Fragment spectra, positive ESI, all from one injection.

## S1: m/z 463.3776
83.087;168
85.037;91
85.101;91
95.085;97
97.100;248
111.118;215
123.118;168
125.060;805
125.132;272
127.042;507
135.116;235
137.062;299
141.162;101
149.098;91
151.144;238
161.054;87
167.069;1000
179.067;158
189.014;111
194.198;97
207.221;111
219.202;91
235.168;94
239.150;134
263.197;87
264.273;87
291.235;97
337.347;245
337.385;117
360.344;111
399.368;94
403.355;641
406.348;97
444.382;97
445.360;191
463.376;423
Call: Ion formula probably C29H51O4+. tR 12.4 min.
Fragment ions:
  85.101 C6H13+
  95.085 C7H11+
  97.100 C7H13+
  111.118 C8H15+
  125.060 C7H9O2+
  125.132 C9H17+
  135.116 C10H15+
  167.069 C9H11O3+
  235.168 C15H23O2+
  337.347 C23H45O+ (loss of C6H6O3)
  403.355 C27H47O2+ (loss of C2H4O2)
  463.376 C29H51O4+ precursor

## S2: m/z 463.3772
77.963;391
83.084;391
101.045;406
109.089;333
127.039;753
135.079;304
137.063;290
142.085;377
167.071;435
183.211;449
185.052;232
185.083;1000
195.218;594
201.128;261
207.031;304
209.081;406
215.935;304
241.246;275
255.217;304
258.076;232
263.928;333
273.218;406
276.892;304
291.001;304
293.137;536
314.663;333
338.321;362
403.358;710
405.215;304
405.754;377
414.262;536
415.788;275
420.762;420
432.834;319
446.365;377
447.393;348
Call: Losses from the precursor: C2H4O2 to 403.358. By mass alone: 83.084 C6H11+. tR 12.4 min.

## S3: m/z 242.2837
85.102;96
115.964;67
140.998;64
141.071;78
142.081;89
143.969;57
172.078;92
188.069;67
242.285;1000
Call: Composition C16H36N+; not identified further. tR 12.4 min.

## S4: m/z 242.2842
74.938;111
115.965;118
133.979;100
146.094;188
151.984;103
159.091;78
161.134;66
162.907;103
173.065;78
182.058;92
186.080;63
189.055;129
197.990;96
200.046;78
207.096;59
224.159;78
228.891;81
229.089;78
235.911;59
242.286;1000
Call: Ion formula probably C16H36N+. tR 12.5 min.

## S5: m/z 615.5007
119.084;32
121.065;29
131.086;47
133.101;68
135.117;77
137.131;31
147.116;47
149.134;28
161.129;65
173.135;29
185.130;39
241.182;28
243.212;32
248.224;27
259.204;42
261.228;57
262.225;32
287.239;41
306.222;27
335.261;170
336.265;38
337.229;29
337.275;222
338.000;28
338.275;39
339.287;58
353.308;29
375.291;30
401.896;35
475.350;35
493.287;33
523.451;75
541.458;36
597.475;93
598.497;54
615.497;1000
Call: Ion formula probably C39H67O5+. tR 12.5 min.
Fragment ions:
  119.084 C9H11+
  121.065 C8H9O+
  131.086 C10H11+
  133.101 C10H13+
  135.117 C10H15+
  137.131 C10H17+
  147.116 C11H15+
  243.212 C18H27+
  259.204 C18H27O+
  287.239 C20H31O+
  335.261 C21H35O3+
  337.275 C21H37O3+
  339.287 C21H39O3+
  375.291 C24H39O3+
  523.451 C36H59O2+ (loss of C3H8O3)
  541.458 C36H61O3+ (loss of C3H6O2)
  615.497 C39H67O5+ precursor

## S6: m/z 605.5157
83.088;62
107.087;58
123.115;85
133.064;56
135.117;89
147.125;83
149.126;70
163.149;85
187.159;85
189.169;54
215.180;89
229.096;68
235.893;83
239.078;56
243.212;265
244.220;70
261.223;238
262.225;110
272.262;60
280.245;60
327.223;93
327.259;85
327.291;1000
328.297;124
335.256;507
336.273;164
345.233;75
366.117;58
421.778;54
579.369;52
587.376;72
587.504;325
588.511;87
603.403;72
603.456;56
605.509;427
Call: Likely formula C38H68O5 ([M+H]+, ion C38H69O5+). tR 12.5 min.
Fragment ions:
  133.064 C9H9O+
  135.117 C10H15+
  163.149 C12H19+
  215.180 C16H23+
  243.212 C18H27+
  261.223 C18H29O+
  327.291 C20H39O3+
  335.256 C21H35O3+
  587.504 C38H67O4+ (loss of H2O)
  605.509 C38H69O5+ precursor

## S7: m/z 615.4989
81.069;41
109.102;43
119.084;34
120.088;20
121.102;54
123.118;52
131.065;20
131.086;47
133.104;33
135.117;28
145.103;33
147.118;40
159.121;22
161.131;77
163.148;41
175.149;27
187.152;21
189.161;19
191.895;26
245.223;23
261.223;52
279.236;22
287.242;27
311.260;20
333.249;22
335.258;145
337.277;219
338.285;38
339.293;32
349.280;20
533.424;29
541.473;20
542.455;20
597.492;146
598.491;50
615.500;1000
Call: Composition C39H67O5+; not identified further. tR 12.5 min.
Fragment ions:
  81.069 C6H9+
  109.102 C8H13+
  121.102 C9H13+
  131.086 C10H11+
  135.117 C10H15+
  161.131 C12H17+
  163.148 C12H19+
  175.149 C13H19+
  311.260 C19H35O3+
  335.258 C21H35O3+
  533.424 C33H57O5+ (loss of C6H10)
  597.492 C39H65O4+ (loss of H2O)
  615.500 C39H67O5+ precursor

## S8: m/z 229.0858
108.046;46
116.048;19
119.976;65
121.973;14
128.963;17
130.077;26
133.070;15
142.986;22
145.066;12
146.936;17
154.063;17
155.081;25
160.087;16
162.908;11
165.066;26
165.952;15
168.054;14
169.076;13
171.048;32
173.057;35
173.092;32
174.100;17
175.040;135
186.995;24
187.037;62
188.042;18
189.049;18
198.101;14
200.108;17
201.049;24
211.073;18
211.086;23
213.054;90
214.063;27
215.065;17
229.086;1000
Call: Composition C14H13O3+; not identified further. tR 12.6 min.

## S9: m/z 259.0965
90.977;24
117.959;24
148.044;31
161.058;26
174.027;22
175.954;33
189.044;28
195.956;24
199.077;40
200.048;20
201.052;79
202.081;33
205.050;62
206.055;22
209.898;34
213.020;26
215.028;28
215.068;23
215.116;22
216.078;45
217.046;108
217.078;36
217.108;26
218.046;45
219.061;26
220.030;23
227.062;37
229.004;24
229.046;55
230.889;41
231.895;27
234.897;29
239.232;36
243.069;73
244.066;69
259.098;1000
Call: Ion formula probably C15H15O4+. tR 12.6 min.

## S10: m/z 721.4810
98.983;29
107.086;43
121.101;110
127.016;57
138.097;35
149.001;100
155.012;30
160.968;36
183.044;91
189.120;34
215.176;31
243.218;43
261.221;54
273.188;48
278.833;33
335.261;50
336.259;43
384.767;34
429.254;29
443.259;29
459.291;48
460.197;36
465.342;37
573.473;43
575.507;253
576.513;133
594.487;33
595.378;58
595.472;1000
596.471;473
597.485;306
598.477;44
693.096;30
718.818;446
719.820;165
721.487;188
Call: Likely formula C41H69O8P ([M+H]+, ion C41H70O8P+). tR 12.6 min.
Fragment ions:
  107.086 C8H11+
  121.101 C9H13+
  127.016 C2H8O4P+
  149.001 C4H6O4P+
  183.044 C12H7O2+
  261.221 C18H29O+
  575.507 C37H67O4+ (loss of C4H3O4P)
  595.378 C33H56O7P+ (loss of C8H14O)
  597.485 C39H65O4+ (loss of C2H5O4P)
  721.487 C41H70O8P+ precursor
Possible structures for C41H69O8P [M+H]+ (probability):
  CCC=CCC=CCC=CCCCCCCCC(=O)OCC(COP(=O)(O)OCC)OC(=O)CCCCCCCC=CCC=CCC=CCC 30%
  CCC=CCC=CCC=CCCCCCCCCCC(=O)OC(COC(=O)CCCCCC=CCC=CCC=CCC)COP(=O)(O)OCC 10%
  something else 60%

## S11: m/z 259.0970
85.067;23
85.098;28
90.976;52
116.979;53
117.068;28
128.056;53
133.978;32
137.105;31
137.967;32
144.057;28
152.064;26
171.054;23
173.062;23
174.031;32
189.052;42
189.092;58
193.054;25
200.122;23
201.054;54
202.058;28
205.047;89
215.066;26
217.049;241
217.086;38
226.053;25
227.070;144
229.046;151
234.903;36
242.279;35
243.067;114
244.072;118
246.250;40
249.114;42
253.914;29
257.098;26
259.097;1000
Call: Composition C15H15O4+; not identified further. tR 12.6 min.

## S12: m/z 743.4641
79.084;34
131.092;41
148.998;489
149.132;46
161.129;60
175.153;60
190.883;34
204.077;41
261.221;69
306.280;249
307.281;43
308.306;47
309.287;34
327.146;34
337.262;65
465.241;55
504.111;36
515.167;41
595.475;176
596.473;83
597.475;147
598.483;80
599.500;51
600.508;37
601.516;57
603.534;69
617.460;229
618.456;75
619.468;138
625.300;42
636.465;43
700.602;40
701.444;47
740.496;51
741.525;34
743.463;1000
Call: Ion formula probably C41H69NaO8P+. This ion alone may not settle the call. tR 12.6 min.
Fragment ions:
  148.998 C2H7NaO4P+
  149.132 C11H17+
  261.221 C18H29O+
  595.475 C39H63O4+ (loss of C2H6NaO4P)
  601.516 C39H69O4+ (loss of C2NaO4P)
  619.468 C39H64NaO4+ (loss of C2H5O4P)
  743.463 C41H69NaO8P+ precursor

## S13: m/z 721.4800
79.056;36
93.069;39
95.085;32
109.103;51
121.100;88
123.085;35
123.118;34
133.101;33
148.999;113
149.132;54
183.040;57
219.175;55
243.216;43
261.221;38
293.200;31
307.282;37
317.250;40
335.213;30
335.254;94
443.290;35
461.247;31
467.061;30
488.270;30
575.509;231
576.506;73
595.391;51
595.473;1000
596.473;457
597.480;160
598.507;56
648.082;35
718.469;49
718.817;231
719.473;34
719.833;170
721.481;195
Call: Likely formula C41H69O8P ([M+H]+, ion C41H70O8P+). A better scan would help confirm this. tR 12.6 min.
Fragment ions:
  121.100 C9H13+
  148.999 C4H6O4P+
  149.132 C11H17+
  183.040 C5H12O5P+
  219.175 C15H23O+
  721.481 C41H70O8P+ precursor
Possible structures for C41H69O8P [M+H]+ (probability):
  CCC=CCC=CCC=CCC=CCCCCC(=O)OC(COC(=O)CCCCCCCC=CCC=CCCCCC)COP(=O)(O)OCC 9%
  CCC=CCC=CCC=CCCCCCCCC(=O)OCC(COP(=O)(O)OCC)OC(=O)CCCCCCCC=CCC=CCC=CCC 8%
  CCC=CCC=CCC=CCC=CCCCCCCC(=O)OC(COC(=O)CCCCCCCC=CCC=CCCC)COP(=O)(O)OCC 8%
  CCC=CCC=CCC=CCCCCCCCCCC(=O)OC(COC(=O)CCCCCC=CCC=CCC=CCC)COP(=O)(O)OCC 4%
  CCC=CCC=CCC=CCC=CCC=CCCCCCC(=O)OC(COC(=O)CCCCCCCC=CCCCC)COP(=O)(O)OCC 3%
  something else 68%

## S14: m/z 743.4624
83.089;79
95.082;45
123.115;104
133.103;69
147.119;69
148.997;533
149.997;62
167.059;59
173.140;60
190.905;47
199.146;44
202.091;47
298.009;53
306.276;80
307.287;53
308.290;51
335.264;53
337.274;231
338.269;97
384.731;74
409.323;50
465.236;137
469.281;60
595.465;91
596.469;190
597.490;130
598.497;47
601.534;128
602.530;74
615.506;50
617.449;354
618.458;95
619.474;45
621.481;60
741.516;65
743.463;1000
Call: Likely formula C41H69O8P ([M+Na]+, ion C41H69NaO8P+). This ion alone may not settle the call. tR 12.6 min.
Fragment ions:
  148.997 C2H7NaO4P+
  337.274 C21H37O3+
  743.463 C41H69NaO8P+ precursor

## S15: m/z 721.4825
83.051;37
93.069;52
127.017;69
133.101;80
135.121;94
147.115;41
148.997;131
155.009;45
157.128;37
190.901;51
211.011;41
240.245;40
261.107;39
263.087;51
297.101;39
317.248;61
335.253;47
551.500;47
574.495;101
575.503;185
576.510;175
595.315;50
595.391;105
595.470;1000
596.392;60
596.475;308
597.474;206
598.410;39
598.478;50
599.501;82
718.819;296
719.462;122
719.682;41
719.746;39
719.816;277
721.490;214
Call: Likely formula C41H69O8P ([M+H]+, ion C41H70O8P+). tR 12.6 min.
Fragment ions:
  93.069 C7H9+
  133.101 C10H13+
  155.009 C3H8O5P+
  317.248 C21H33O2+
  551.500 C35H67O4+ (loss of C6H3O4P)
  575.503 C37H67O4+ (loss of C4H3O4P)
  599.501 C39H67O4+ (loss of C2H3O4P)
Possible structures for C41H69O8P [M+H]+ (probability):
  CCC=CCC=CCC=CCC=CCCCCC(=O)OC(COC(=O)CCCCCCCC=CCC=CCCCCC)COP(=O)(O)OCC 14%
  CCC=CCC=CCC=CCCCCCCCC(=O)OCC(COP(=O)(O)OCC)OC(=O)CCCCCCCC=CCC=CCC=CCC 13%
  CCC=CCC=CCC=CCC=CCCCCCCC(=O)OC(COC(=O)CCCCCCCC=CCC=CCCC)COP(=O)(O)OCC 12%
  CCC=CCC=CCC=CCCCCCCCCCC(=O)OC(COC(=O)CCCCCC=CCC=CCC=CCC)COP(=O)(O)OCC 7%
  CCC=CCC=CCC=CCC=CCC=CCCCCCC(=O)OC(COC(=O)CCCCCCCC=CCCCC)COP(=O)(O)OCC 5%
  something else 49%

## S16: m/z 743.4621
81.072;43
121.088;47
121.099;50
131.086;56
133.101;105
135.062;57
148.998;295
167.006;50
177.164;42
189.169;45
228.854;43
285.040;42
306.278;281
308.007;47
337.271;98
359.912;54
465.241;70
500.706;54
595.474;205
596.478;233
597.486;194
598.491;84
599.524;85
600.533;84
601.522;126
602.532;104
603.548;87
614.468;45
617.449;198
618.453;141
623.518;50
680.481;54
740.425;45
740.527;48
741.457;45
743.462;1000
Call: Ion formula probably C41H69NaO8P+. This ion alone may not settle the call. tR 12.7 min.
Fragment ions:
  131.086 C10H11+
  133.101 C10H13+
  148.998 C2H7NaO4P+
  167.006 C2H9NaO5P+
  177.164 C13H21+
  601.522 C39H69O4+ (loss of C2NaO4P)

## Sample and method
Sample origin: Citrus sinensis
Mass spectrometer: maXis 4G
Preparation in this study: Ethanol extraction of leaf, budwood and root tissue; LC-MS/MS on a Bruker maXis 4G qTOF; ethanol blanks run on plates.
Strain: Valencia scion
Disease rating: 4
Extract: ethanol
Setting: orchard grove
Genotype: rootstock Swingle
Health: Sick
Material: Leaf
Study: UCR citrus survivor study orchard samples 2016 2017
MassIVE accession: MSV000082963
